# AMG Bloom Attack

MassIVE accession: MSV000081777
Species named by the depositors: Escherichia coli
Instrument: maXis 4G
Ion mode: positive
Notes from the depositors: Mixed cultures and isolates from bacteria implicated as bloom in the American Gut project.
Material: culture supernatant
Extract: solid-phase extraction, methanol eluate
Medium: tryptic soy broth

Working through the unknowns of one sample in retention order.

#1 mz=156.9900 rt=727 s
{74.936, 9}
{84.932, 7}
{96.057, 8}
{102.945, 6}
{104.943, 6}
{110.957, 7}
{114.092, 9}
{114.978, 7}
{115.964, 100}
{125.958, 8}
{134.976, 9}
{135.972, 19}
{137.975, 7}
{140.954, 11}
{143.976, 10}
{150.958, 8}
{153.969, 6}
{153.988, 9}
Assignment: Reads as inorganic or metal-containing ion. A better scan would help confirm this.

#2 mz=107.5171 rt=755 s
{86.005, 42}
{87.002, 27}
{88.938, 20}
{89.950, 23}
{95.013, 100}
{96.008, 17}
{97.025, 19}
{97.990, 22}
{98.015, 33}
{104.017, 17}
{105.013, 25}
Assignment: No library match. No formula scored well.

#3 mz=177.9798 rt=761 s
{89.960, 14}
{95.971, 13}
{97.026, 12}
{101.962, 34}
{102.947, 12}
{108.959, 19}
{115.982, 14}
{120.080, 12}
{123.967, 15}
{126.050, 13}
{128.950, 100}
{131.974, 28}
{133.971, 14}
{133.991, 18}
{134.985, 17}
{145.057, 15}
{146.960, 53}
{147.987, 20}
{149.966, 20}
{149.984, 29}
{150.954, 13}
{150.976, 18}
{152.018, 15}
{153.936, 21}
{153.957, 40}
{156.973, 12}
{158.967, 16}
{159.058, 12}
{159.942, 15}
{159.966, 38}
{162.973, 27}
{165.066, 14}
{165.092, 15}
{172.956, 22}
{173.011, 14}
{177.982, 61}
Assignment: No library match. No formula scored well. Neutral losses: CO to 149.984, CO2 to 133.991, CH2O2 to 131.974, C2H5NO2 to 102.947.
